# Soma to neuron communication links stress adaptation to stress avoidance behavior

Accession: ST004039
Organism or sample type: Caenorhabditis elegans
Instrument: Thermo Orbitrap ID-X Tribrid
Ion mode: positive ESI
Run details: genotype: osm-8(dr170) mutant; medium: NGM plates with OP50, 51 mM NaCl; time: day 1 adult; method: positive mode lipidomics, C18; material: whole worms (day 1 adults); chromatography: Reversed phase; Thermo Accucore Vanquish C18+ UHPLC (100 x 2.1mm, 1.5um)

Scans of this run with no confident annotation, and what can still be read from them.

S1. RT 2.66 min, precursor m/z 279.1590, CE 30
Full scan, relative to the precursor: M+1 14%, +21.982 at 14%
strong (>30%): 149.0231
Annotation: [M+H]+ of C16H22O4; a weak lead is Dibutyl phthalate, CCCCOC(=O)c1ccccc1C(=O)OCCCC or something close to it. Class: Benzene and substituted derivatives. (p = 0.55).
Candidates for C16H22O4 [M+H]+, with the chance of each: Dibutyl phthalate, CCCCOC(=O)c1ccccc1C(=O)OCCCC (0.55); Diisobutyl phthalate, CC(C)COC(=O)c1ccccc1C(=O)OCC(C)C (0.11); none of these (0.34)

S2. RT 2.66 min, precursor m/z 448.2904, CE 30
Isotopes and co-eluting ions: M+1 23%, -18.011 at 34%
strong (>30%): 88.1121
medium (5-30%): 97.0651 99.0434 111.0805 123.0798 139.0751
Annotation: Ion formula probably C22H42NO8+. (p = 0.51)

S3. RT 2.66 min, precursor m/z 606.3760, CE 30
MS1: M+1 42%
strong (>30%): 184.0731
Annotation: C30H57NO9P+; most likely C30H58NO10P as [M+H-H2O]+. No structure assigned. (p = 0.71)

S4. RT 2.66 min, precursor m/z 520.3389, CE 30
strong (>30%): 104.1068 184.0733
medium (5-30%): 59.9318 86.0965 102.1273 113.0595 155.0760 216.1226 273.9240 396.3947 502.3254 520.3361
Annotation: C26H51NO7P+; most likely C26H50NO7P as [M+H]+. No structure assigned. Class: Glycerophospholipids. (p = 0.84) The spectrum may be mixed.

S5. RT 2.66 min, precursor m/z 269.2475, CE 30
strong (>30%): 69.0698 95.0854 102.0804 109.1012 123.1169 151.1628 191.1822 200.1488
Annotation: Ion formula probably C17H33O2+. (p = 0.75) The spectrum may be mixed.

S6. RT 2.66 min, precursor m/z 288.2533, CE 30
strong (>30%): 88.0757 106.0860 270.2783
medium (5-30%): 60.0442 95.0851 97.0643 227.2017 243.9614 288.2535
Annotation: [M+H]+ of C16H33NO3; probably Lauryl diethanolamide, CCCCCCCCCCCC(=O)N(CCO)CCO or a near isomer. Class: Fatty Acyls. (p = 0.74) The spectrum may be mixed.
Candidates for C16H33NO3 [M+H]+, with the chance of each: Lauryl diethanolamide, CCCCCCCCCCCC(=O)N(CCO)CCO (0.74); none of these (0.26)

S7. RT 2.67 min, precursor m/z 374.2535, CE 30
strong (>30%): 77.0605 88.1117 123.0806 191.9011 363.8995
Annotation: Ion formula probably C19H36NO6+. (p = 0.66) The spectrum may be mixed.

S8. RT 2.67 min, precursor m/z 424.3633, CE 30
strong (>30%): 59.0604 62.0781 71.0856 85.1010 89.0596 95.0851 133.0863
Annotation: [M+NH4]+ of C22H46O6; a weak lead is Laureth-5, CCCCCCCCCCCCOCCOCCOCCOCCOCCO or something close to it. (p = 0.68) The spectrum may be mixed.
Candidates for C22H46O6 [M+NH4]+, with the chance of each: Laureth-5, CCCCCCCCCCCCOCCOCCOCCOCCOCCO (0.68); none of these (0.32)

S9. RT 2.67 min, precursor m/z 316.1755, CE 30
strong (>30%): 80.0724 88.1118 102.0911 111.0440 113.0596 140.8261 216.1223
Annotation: Ion formula probably C15H26NO6+. (p = 0.60) The spectrum may be mixed.

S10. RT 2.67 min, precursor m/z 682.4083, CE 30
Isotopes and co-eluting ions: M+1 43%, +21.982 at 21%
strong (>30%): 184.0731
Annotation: Likely the lipid PS 30:4 (C36H62NO10P, [M+H-H2O]+). This scan alone may not settle the call. (p = 0.70)

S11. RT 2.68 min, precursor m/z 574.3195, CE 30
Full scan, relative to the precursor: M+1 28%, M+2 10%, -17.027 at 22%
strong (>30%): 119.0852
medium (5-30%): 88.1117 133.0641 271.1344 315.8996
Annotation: Small ions: 133.0641 C9H9O+, 119.0852 C9H11+, 88.1117 C5H14N+. Formula candidates: C32H48NO6S+ (89% of fragment height).

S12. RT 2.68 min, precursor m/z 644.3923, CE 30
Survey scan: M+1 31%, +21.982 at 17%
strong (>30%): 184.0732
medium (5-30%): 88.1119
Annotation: Ion formula probably C33H59NO9P+. Another ion of the same compound would help confirm this. (p = 0.52)

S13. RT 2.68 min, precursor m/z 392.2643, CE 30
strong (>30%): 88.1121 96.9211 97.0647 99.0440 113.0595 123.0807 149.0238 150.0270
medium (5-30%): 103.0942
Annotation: Ion formula probably C19H38NO7+. (p = 0.51) The spectrum may be mixed.

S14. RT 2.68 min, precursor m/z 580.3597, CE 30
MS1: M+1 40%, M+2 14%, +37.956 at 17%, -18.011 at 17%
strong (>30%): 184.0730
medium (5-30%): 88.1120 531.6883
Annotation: C28H55NO9P+; most likely C28H54NO9P as [M+H]+. No structure assigned. Class: Glycerophospholipids. This scan alone may not settle the call. (p = 0.87)

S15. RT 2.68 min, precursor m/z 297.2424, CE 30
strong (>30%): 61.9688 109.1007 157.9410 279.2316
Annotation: Neutral losses: H2O to 279.2316. C18H33O3+; most likely C18H32O3 as [M+H]+. No structure assigned. (p = 0.73) The spectrum may be mixed.

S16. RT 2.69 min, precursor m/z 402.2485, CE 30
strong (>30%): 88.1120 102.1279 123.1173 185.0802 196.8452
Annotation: Ion formula probably C20H36NO7+. This scan alone may not settle the call. (p = 0.80) The spectrum may be mixed.

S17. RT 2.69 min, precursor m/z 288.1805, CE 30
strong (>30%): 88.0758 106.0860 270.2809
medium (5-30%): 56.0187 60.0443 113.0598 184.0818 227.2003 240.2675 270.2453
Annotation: Ion formula probably C14H26NO5+. This scan alone may not settle the call. (p = 0.89) The spectrum may be mixed.

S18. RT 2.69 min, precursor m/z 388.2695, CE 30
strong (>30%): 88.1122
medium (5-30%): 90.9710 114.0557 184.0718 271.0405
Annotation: Ion formula probably C20H38NO6+. This scan alone may not settle the call. (p = 0.88) The spectrum may be mixed.

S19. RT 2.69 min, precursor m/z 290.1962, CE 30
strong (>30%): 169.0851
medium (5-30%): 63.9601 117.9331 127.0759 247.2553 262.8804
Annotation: Ion formula probably C14H28NO5+. This scan alone may not settle the call. Some main peaks are unassigned, so the spectrum may be mixed. The spectrum may be mixed.
